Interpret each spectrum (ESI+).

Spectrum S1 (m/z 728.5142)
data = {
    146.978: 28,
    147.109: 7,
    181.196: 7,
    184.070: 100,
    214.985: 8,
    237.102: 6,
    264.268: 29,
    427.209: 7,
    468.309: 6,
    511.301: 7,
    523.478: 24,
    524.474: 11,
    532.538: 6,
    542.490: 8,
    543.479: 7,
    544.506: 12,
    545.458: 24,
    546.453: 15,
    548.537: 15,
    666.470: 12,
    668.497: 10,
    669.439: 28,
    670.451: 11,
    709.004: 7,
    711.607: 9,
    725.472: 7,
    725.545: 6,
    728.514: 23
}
Ion formula probably C40H75NO8P+. This scan alone may not settle the call. Retention time: 729 s.

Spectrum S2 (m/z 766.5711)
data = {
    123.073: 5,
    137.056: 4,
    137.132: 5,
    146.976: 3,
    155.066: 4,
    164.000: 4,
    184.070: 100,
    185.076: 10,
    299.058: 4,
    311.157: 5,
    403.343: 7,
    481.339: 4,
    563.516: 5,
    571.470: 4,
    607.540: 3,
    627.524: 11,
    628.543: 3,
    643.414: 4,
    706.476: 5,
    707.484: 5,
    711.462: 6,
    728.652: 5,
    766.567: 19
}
Composition C44H81NO7P+; not identified further. Retention time: 742 s.

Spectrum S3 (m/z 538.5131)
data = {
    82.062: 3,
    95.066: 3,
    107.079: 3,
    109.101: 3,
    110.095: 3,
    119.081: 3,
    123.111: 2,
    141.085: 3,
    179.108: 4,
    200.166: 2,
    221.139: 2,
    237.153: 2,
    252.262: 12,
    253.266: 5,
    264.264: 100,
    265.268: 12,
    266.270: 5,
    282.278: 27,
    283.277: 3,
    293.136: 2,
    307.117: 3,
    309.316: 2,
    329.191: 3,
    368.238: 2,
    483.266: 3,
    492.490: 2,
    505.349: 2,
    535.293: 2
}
Composition C34H68NO3+; not identified further. This scan alone may not settle the call. Much of the strong signal is not assigned to this ion. Retention time: 749 s.

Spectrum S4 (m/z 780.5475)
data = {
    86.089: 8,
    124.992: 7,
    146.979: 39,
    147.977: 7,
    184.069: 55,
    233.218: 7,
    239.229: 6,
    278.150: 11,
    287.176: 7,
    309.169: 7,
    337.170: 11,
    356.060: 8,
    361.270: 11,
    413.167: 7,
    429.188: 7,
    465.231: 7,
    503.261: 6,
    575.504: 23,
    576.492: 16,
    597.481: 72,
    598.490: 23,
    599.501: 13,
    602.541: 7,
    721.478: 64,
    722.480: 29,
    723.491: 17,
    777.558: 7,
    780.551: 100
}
Tentatively the lipid PC 34:2 (C42H80NO8P, [M+Na]+). Estimated probability 0.64. Retention time: 750 s.
Peaks: 780.551 = precursor; 723.491 = C39H73NaO8P+ (loss of C3H7N); 721.478 = C39H71NaO8P+ (loss of C3H9N); 147.977 = CH4NNaO4P+

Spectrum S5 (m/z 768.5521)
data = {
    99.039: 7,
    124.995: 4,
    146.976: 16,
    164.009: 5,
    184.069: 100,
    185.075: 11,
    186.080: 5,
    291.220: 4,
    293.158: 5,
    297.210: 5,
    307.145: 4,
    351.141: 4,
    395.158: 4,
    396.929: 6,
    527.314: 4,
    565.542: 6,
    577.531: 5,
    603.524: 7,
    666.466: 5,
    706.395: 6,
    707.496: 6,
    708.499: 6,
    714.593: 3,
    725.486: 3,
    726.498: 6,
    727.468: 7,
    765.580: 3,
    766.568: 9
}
Composition C43H79NO8P+; not identified further. Retention time: 761 s.

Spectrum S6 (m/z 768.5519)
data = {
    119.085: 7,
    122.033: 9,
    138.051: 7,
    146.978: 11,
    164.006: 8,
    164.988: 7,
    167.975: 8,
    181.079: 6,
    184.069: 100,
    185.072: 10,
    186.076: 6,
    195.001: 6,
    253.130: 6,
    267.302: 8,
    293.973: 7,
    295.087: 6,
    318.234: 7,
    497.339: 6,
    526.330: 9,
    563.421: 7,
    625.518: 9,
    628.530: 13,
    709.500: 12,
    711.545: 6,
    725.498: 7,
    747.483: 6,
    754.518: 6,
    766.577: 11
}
Ion formula probably C43H79NO8P+. Retention time: 776 s.

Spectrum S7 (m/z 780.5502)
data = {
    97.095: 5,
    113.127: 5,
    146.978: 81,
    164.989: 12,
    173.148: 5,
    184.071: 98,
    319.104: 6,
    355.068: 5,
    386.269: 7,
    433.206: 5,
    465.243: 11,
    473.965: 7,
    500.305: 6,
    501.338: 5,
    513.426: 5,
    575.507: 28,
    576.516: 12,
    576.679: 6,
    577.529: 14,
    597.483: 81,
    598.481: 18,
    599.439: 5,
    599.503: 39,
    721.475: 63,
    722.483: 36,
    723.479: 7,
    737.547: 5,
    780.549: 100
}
Ion formula probably C44H79NO8P+. Class: Glycerophospholipids. Estimated probability 0.58. Retention time: 784 s.
Peaks: 780.549 = precursor; 737.547 = C43H78O7P+ (loss of HNCO); 721.475 = C41H70O8P+ (loss of C3H9N); 599.503 = C39H67O4+; 575.507 = C37H67O4+; 513.426 = C34H57O3+; 386.269 = C24H36NO3+

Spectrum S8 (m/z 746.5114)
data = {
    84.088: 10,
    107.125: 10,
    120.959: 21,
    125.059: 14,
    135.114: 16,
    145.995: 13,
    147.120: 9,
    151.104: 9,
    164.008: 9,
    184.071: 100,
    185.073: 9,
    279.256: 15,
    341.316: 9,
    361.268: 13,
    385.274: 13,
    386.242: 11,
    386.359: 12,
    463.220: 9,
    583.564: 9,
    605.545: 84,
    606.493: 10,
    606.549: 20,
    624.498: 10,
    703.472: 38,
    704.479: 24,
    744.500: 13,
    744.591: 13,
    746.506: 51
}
Ion formula probably C41H74NNaO7P+. Another ion of the same compound would help confirm this. Estimated probability 0.89. Retention time: 785 s.
Peaks: 703.472 = C39H69NaO7P+ (loss of C2H5N); 606.493 = C35H70NNaO3P+; 463.220 = C23H37NaO6P+; 386.359 = C23H48NO3+; 385.274 = C25H37O3+; 361.268 = C21H38NaO3+; 164.008 = C2H8NNaO4P+; 125.059 = C7H9O2+

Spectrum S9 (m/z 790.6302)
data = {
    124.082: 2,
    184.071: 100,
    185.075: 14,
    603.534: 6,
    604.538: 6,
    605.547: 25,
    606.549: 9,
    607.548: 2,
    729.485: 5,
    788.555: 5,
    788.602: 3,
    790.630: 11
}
Ion formula probably C44H89NO8P+. This scan alone may not settle the call. Retention time: 790 s.

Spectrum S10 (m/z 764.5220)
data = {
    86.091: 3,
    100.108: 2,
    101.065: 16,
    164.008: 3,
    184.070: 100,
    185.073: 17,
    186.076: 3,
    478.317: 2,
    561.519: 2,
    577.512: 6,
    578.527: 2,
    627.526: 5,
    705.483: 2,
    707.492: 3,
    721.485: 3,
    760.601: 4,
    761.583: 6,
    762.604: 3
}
Composition C43H75NO8P+; not identified further. This scan alone may not settle the call. Retention time: 791 s.

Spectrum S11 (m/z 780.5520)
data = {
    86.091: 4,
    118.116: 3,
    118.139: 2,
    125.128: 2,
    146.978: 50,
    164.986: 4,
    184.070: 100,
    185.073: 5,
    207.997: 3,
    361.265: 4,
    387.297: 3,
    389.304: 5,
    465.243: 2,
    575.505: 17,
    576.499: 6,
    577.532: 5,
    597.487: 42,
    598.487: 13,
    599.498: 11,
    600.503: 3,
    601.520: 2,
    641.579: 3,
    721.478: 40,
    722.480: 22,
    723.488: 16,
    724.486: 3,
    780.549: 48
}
Ion formula probably C42H80NNaO8P+. Class: Glycerophospholipids. Estimated probability 0.62. Retention time: 792 s.
Peaks: 780.549 = precursor; 723.488 = C39H73NaO8P+ (loss of C3H7N); 721.478 = C39H71NaO8P+ (loss of C3H9N); 575.505 = C37H67O4+

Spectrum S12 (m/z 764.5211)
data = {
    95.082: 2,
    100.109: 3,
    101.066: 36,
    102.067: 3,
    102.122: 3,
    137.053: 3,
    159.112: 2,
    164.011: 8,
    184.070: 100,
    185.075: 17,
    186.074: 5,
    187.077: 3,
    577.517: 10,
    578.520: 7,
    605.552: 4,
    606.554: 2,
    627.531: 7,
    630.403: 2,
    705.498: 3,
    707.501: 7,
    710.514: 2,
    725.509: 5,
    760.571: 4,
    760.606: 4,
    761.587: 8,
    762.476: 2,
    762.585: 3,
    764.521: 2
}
Ion formula probably C43H75NO8P+. Retention time: 792 s.

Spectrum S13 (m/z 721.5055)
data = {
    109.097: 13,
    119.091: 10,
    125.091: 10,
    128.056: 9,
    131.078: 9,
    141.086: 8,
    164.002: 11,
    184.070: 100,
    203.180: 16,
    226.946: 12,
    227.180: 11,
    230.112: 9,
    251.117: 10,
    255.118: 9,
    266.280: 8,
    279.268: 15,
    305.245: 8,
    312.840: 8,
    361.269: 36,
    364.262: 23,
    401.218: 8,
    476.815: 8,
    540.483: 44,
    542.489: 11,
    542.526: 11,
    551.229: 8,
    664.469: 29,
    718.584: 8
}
Ion formula probably C44H70N2O4P+. Another ion of the same compound would help confirm this. Retention time: 795 s.

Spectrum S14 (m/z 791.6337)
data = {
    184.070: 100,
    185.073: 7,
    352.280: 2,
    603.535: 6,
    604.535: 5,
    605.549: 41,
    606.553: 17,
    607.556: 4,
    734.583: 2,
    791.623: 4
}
Ion formula probably C44H89NO8P+. What was isolated is the M+1 isotope of that ion. Retention time: 795 s.

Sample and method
Organism: Homo sapiens
Acquired on: maXis
Sample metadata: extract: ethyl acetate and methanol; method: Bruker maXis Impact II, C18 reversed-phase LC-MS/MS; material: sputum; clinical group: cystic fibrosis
Project: Longitudinal CF Sputum Samples
